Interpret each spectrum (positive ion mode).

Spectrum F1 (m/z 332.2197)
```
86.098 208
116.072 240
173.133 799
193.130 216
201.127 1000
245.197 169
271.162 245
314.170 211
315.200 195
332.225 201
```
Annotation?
Tentative composition C15H30N3O5+. This scan alone may not settle the call. Elutes at 164 s.
Ranked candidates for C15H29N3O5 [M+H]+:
  Ser-Leu-Leu, CC(C)CC(NC(=O)C(CC(C)C)NC(=O)C(N)CO)C(=O)O: 0.16
  Ser-Ile-Ile, CCC(C)C(NC(=O)C(NC(=O)C(N)CO)C(C)CC)C(=O)O: 0.13
  Ser-Ile-Leu, CCC(C)C(NC(=O)C(N)CO)C(=O)NC(CC(C)C)C(=O)O: 0.09
  Ser-Leu-Ile, CCC(C)C(NC(=O)C(CC(C)C)NC(=O)C(N)CO)C(=O)O: 0.07
  other: 0.55
Peaks:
  m/z 86.098 C5H12N+
  m/z 116.072 C5H10NO2+
  m/z 173.133 C13H17+ (loss of C2H13N3O5)

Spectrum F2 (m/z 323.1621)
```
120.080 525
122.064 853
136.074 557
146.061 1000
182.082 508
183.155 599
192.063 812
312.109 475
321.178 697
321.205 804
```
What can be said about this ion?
Tentative composition C16H23N2O5+. This scan alone may not settle the call. Elutes at 165 s.

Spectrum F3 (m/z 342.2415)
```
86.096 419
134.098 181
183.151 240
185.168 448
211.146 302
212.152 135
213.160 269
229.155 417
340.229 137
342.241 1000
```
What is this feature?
Tentative composition C17H32N3O4+. Elutes at 166 s.
Ranked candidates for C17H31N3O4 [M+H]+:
  diprotin A, CCC(C)C(N)C(=O)N1CCCC1C(=O)NC(C(=O)O)C(C)CC: 0.12
  Leu-Pro-Ile, CCC(C)C(NC(=O)C1CCCN1C(=O)C(N)CC(C)C)C(=O)O: 0.07
  Leu-Leu-Pro, CC(C)CC(N)C(=O)NC(CC(C)C)C(=O)N1CCCC1C(=O)O: 0.05
  Leu-Pro-Leu, CC(C)CC(N)C(=O)N1CCCC1C(=O)NC(CC(C)C)C(=O)O: 0.03
  other: 0.73
Peaks:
  m/z 86.096 C5H12N+
  m/z 134.098 C9H12N+
  m/z 183.151 C10H19N2O+ (loss of C7H13NO3)
  m/z 185.168 C10H21N2O+ (loss of C7H11NO3)
  m/z 211.146 C11H19N2O2+ (loss of C6H13NO2)
  m/z 213.160 C11H21N2O2+ (loss of C6H11NO2)
  m/z 229.155 C11H21N2O3+ (loss of C6H11NO)
  m/z 342.241 C17H32N3O4+ precursor

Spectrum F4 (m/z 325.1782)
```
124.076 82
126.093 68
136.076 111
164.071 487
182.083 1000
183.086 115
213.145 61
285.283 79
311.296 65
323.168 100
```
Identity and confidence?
Tentative composition C16H25N2O5+. The call may need more than this one scan. Elutes at 167 s.
Peaks:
  m/z 124.076 C7H10NO+
  m/z 126.093 C7H12NO+ (loss of C9H13NO4)
  m/z 136.076 C8H10NO+ (loss of C8H15NO4)
  m/z 164.071 C9H10NO2+ (loss of C7H15NO3)
  m/z 182.083 C9H12NO3+ (loss of C7H13NO2)

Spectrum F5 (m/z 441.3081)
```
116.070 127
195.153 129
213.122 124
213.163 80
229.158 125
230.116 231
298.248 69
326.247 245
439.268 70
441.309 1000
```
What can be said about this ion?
Likely formula C22H40N4O5 ([M+H]+, ion C22H41N4O5+). This scan alone may not settle the call. Elutes at 170 s.
Peaks:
  m/z 116.070 C5H10NO2+
  m/z 230.116 C9H16N3O4+
  m/z 298.248 C16H32N3O2+ (loss of C6H9NO3)
  m/z 326.247 C17H32N3O3+ (loss of C5H9NO2)
  m/z 441.309 C22H41N4O5+ precursor

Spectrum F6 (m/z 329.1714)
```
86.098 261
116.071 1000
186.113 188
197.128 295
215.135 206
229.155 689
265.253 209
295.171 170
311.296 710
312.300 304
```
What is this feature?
Tentative composition C15H25N2O6+. This scan alone may not settle the call. Elutes at 171 s.
Peaks:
  m/z 86.098 C5H12N+
  m/z 116.071 C5H10NO2+
  m/z 186.113 C9H16NO3+ (loss of C6H9NO3)
  m/z 197.128 C10H17N2O2+ (loss of C5H8O4)
  m/z 229.155 C11H21N2O3+ (loss of C4H4O3)

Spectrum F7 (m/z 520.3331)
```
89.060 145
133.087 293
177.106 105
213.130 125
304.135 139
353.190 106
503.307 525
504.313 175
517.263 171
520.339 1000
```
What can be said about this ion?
Tentative composition C22H50NO12+. This scan alone may not settle the call. Elutes at 172 s.

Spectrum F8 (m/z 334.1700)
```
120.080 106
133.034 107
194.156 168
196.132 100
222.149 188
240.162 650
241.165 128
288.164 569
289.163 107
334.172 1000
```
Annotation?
Likely formula C15H27NO5S ([M+H]+, ion C15H28NO5S+). Class: Carboxylic acids and derivatives. This scan alone may not settle the call. Elutes at 173 s.
Ranked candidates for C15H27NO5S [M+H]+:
  CSCCC(NC(=O)CCCCCCCCC(=O)O)C(=O)O (in silico): 0.13
  other: 0.87
Peaks:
  m/z 120.080 C8H10N+
  m/z 133.034 C5H9O2S+
  m/z 194.156 C12H20NO+ (loss of C3H8O4S)
  m/z 196.132 C11H18NO2+ (loss of C4H10O3S)
  m/z 222.149 C13H20NO2+ (loss of C2H8O3S)
  m/z 240.162 C13H22NO3+ (loss of C2H6O2S)
  m/z 288.164 C14H26NO3S+ (loss of CH2O2)
  m/z 334.172 C15H28NO5S+ precursor

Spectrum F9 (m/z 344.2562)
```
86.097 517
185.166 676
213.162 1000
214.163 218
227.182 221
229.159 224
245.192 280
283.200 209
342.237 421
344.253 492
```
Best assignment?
Likely formula C17H33N3O4 ([M+H]+, ion C17H34N3O4+). This scan alone may not settle the call. Elutes at 173 s.
Ranked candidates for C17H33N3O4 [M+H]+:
  Ile-Val-Ile, CCC(C)C(N)C(=O)NC(C(=O)NC(C(=O)O)C(C)CC)C(C)C: 0.15
  Leu-Val-Ile, CCC(C)C(NC(=O)C(NC(=O)C(N)CC(C)C)C(C)C)C(=O)O: 0.06
  Leu-Val-Leu, CC(C)CC(N)C(=O)NC(C(=O)NC(CC(C)C)C(=O)O)C(C)C: 0.04
  Val-Ile-Ile, CCC(C)C(NC(=O)C(NC(=O)C(N)C(C)C)C(C)CC)C(=O)O: 0.04
  Ile-Val-Leu, CCC(C)C(N)C(=O)NC(C(=O)NC(CC(C)C)C(=O)O)C(C)C: 0.04
  other: 0.67
Peaks:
  m/z 86.097 C5H12N+
  m/z 185.166 C10H21N2O+ (loss of C7H13NO3)
  m/z 283.200 C15H27N2O3+ (loss of C2H7NO)
  m/z 344.253 C17H34N3O4+ precursor

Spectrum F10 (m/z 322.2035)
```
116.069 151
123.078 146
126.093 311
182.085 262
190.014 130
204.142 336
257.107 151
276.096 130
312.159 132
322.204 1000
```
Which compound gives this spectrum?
Tentative composition C18H28NO4+. This scan alone may not settle the call. Elutes at 175 s.

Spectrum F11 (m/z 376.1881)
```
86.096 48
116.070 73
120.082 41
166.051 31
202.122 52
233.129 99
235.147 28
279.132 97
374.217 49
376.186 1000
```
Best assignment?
Likely formula C19H25N3O5 ([M+H]+, ion C19H26N3O5+). This scan alone may not settle the call. Elutes at 175 s.
Peaks:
  m/z 86.096 C5H12N+
  m/z 116.070 C5H10NO2+
  m/z 120.082 C8H10N+
  m/z 166.051 C8H8NO3+
  m/z 202.122 C13H16NO+ (loss of C6H10N2O4)
  m/z 233.129 C13H17N2O2+ (loss of C6H9NO3)
  m/z 376.186 C19H26N3O5+ precursor

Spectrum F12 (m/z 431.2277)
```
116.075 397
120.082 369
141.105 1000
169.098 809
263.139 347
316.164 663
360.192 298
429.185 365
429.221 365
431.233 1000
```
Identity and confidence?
Likely formula C22H30N4O5 ([M+H]+, ion C22H31N4O5+). This scan alone may not settle the call. Elutes at 177 s.
Ranked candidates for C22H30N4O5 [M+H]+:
  CC(N)C(=O)N1CCCC1C(=O)NC(Cc1ccccc1)C(=O)N1CCCC1C(=O)O (in silico): 0.07
  CC(NC(=O)C1CCCN1)C(=O)NC(Cc1ccccc1)C(=O)N1CCCC1C(=O)O (in silico): 0.03
  other: 0.90
Peaks:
  m/z 120.082 C8H10N+
  m/z 141.105 C7H13N2O+
  m/z 169.098 C8H13N2O2+
  m/z 316.164 C17H22N3O3+ (loss of C5H9NO2)
  m/z 360.192 C19H26N3O4+ (loss of C3H5NO)
  m/z 431.233 C22H31N4O5+ precursor

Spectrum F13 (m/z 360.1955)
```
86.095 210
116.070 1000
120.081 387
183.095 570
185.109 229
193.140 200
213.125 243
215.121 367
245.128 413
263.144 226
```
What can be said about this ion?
Likely formula C16H29N3O4S ([M+H]+, ion C16H30N3O4S+). This scan alone may not settle the call. Elutes at 178 s.
Peaks:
  m/z 86.095 C5H12N+
  m/z 116.070 C5H10NO2+
  m/z 120.081 C8H10N+
  m/z 183.095 C9H15N2S+ (loss of C7H15NO4)
  m/z 185.109 C12H13N2+ (loss of C4H17NO4S)
  m/z 193.140 C8H21N2OS+ (loss of C8H9NO3)
  m/z 213.125 C10H17N2O3+ (loss of C6H13NOS)
  m/z 245.128 C14H17N2O2+ (loss of C2H13NO2S)
  m/z 263.144 C11H23N2O3S+ (loss of C5H7NO)

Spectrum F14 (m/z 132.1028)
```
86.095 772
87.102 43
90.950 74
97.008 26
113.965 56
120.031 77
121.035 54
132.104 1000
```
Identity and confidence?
Likely formula C6H13NO2 ([M+H]+, ion C6H14NO2+). This scan alone may not settle the call. Elutes at 178 s.
Ranked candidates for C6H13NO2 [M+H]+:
  Isoleucine, CCC(C)C(N)C(=O)O: 0.24
  Leucine, CC(C)CC(N)C(=O)O: 0.03
  other: 0.73
Peaks:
  m/z 86.095 C5H12N+ (loss of CH2O2)
  m/z 132.104 C6H14NO2+ precursor

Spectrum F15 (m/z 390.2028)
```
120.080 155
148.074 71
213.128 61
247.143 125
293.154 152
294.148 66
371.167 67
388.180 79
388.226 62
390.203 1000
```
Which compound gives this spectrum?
Tentative composition C18H29N3NaO5+. Another ion of the same compound would help confirm this. Elutes at 179 s.
Peaks:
  m/z 148.074 C7H11NNaO+
  m/z 390.203 C18H29N3NaO5+ precursor

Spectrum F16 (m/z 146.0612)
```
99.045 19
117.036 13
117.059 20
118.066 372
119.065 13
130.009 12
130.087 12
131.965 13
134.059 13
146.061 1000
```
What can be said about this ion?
Tentative composition C9H8NO+. This scan alone may not settle the call. Elutes at 179 s.
Peaks:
  m/z 118.066 C8H8N+ (loss of CO)
  m/z 146.061 C9H8NO+ precursor

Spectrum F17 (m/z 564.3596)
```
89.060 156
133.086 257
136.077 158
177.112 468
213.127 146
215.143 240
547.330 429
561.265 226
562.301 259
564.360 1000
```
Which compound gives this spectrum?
Tentative composition C24H54NO13+. Elutes at 180 s.
Peaks:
  m/z 89.060 C4H9O2+
  m/z 133.086 C6H13O3+
  m/z 177.112 C8H17O4+
  m/z 213.127 C15H17O+
  m/z 215.143 C15H19O+
  m/z 547.330 C24H51O13+ (loss of NH3)
  m/z 564.360 C24H54NO13+ precursor

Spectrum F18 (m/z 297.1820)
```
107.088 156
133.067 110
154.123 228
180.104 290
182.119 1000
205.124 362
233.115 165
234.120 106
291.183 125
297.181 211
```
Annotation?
Likely formula C15H24N2O4 ([M+H]+, ion C15H25N2O4+). This scan alone may not settle the call. Elutes at 183 s.
Peaks:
  m/z 107.088 C8H11+ (loss of C7H14N2O4)
  m/z 133.067 C9H9O+ (loss of C6H16N2O3)
  m/z 154.123 C9H16NO+ (loss of C6H9NO3)
  m/z 180.104 C10H14NO2+ (loss of C5H11NO2)
  m/z 182.119 C10H16NO2+ (loss of C5H9NO2)
  m/z 205.124 C13H17O2+ (loss of C2H8N2O2)
  m/z 297.181 C15H25N2O4+ precursor

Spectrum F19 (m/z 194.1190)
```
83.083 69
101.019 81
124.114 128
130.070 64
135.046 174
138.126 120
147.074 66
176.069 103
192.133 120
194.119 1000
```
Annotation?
Tentative composition C11H16NO2+. This scan alone may not settle the call. Elutes at 183 s.

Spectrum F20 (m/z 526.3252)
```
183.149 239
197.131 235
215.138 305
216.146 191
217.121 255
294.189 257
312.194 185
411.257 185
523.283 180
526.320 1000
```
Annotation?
Likely formula C25H43N5O7 ([M+H]+, ion C25H44N5O7+). Class: Polypeptides. This scan alone may not settle the call. Elutes at 184 s.
Peaks:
  m/z 183.149 C10H19N2O+
  m/z 216.146 C8H18N5O2+
  m/z 312.194 C15H26N3O4+
  m/z 526.320 C25H44N5O7+ precursor

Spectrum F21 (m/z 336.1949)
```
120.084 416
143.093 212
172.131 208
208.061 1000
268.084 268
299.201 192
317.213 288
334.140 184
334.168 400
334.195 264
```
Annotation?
Tentative composition C17H26N3O4+. This scan alone may not settle the call. Some main peaks are unassigned, so the spectrum may be mixed. Elutes at 184 s.

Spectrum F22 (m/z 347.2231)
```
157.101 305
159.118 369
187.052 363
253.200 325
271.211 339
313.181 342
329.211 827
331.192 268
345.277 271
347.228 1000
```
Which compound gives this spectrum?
Tentative composition C21H31O4+. Elutes at 185 s.

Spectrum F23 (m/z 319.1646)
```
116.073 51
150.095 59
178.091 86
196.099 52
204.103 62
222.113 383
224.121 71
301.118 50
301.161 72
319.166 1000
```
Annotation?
Tentative composition C17H23N2O4+. This scan alone may not settle the call. Elutes at 186 s.
Peaks:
  m/z 116.073 C5H10NO2+
  m/z 196.099 C10H14NO3+ (loss of C7H9NO)
  m/z 204.103 C12H14NO2+ (loss of C5H9NO2)
  m/z 222.113 C12H16NO3+ (loss of C5H7NO)
  m/z 319.166 C17H23N2O4+ precursor

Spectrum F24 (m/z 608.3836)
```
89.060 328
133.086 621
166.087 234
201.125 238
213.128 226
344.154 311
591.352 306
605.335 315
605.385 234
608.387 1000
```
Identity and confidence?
Tentative composition C26H58NO14+. This scan alone may not settle the call. Elutes at 188 s.
Peaks:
  m/z 89.060 C4H9O2+
  m/z 133.086 C6H13O3+
  m/z 166.087 C9H12NO2+
  m/z 213.128 C15H17O+
  m/z 608.387 C26H58NO14+ precursor

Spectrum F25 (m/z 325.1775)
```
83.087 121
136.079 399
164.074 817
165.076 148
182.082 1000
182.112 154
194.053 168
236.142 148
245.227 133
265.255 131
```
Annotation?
Tentative composition C16H25N2O5+. This scan alone may not settle the call. Elutes at 188 s.

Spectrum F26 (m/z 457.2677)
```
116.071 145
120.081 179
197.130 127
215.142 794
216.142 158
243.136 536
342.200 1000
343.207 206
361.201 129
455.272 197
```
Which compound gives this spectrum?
Tentative composition C21H37N4O7+. This scan alone may not settle the call. Elutes at 193 s.
Peaks:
  m/z 116.071 C5H10NO2+
  m/z 120.081 C8H10N+
  m/z 197.130 C10H17N2O2+
  m/z 216.142 C14H18NO+
  m/z 243.136 C11H19N2O4+
  m/z 342.200 C16H28N3O5+ (loss of C5H9NO2)
  m/z 343.207 C20H27N2O3+ (loss of CH10N2O4)
  m/z 361.201 C16H29N2O7+ (loss of C5H8N2)

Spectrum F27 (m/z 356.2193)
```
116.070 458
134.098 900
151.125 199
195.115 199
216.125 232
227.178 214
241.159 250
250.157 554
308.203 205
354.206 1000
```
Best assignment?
Tentative composition C17H30N3O5+. This scan alone may not settle the call. Elutes at 194 s.
Peaks:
  m/z 116.070 C5H10NO2+
  m/z 134.098 C9H12N+
  m/z 151.125 C9H15N2+
  m/z 195.115 C10H15N2O2+ (loss of C7H15NO3)
  m/z 216.125 C10H18NO4+ (loss of C7H12N2O)
  m/z 227.178 C12H23N2O2+ (loss of C5H7NO3)
  m/z 250.157 C13H20N3O2+ (loss of C4H10O3)

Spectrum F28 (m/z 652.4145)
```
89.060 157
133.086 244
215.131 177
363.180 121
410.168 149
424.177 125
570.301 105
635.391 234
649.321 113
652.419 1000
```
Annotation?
Tentative composition C28H62NO15+. This scan alone may not settle the call. Elutes at 194 s.

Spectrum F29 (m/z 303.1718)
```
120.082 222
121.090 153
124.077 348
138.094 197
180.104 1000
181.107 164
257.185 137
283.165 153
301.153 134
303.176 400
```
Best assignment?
Tentative composition C17H23N2O3+. This scan alone may not settle the call. Elutes at 195 s.
Peaks:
  m/z 120.082 C8H10N+ (loss of C9H13NO3)
  m/z 124.077 C7H10NO+ (loss of C10H13NO2)
  m/z 180.104 C10H14NO2+ (loss of C7H9NO)

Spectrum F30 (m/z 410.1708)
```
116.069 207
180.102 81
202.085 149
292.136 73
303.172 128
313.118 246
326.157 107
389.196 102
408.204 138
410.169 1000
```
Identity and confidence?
Tentative composition C20H25N3NaO5+. Another ion of the same compound would help confirm this. Elutes at 195 s.
Peaks:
  m/z 292.136 C19H18NO2+ (loss of CH7N2NaO3)
  m/z 410.169 C20H25N3NaO5+ precursor

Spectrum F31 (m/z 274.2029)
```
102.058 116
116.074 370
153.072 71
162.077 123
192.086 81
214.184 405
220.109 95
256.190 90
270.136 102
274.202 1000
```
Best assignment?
Tentative composition C14H28NO4+. This scan alone may not settle the call. Elutes at 196 s.

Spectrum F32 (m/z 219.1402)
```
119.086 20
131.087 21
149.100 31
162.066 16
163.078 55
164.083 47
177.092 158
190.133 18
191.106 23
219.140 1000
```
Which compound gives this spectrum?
Tentative composition C14H19O2+. Elutes at 198 s.
Peaks:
  m/z 119.086 C9H11+ (loss of C5H8O2)
  m/z 131.087 C10H11+ (loss of C4H8O2)
  m/z 163.078 C10H11O2+ (loss of C4H8)
  m/z 177.092 C11H13O2+ (loss of C3H6)
  m/z 191.106 C12H15O2+ (loss of C2H4)
  m/z 219.140 C14H19O2+ precursor

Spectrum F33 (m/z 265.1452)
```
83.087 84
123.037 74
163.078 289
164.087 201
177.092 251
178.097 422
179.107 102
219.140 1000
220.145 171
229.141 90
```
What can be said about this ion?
Tentative composition C15H21O4+. Elutes at 200 s.
Peaks:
  m/z 83.087 C6H11+ (loss of C9H10O4)
  m/z 163.078 C10H11O2+ (loss of C5H10O2)
  m/z 177.092 C11H13O2+ (loss of C4H8O2)
  m/z 179.107 C11H15O2+ (loss of C4H6O2)
  m/z 219.140 C14H19O2+ (loss of CH2O2)

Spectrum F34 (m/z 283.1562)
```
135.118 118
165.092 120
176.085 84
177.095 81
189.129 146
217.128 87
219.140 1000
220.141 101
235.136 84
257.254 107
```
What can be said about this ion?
Tentative composition C15H23O5+. Elutes at 203 s.
Peaks:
  m/z 135.118 C10H15+ (loss of C5H8O5)
  m/z 165.092 C10H13O2+ (loss of C5H10O3)
  m/z 189.129 C13H17O+ (loss of C2H6O4)
  m/z 219.140 C14H19O2+ (loss of CH2O2 + H2O)
  m/z 235.136 C14H19O3+ (loss of CH4O2)

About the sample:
Organism: Mus musculus
Mass spectrometer: maXis
This injection: strain: C57Bl/6; health: obese, CD8KO; treatment: high-fat diet; time: 11 months; method: reverse phase C18, ESI positive, maXis Impact HD; genotype: Cd8a knockout; material: feces; extract: ethanol-water (9:1); antibiotics: none
Study: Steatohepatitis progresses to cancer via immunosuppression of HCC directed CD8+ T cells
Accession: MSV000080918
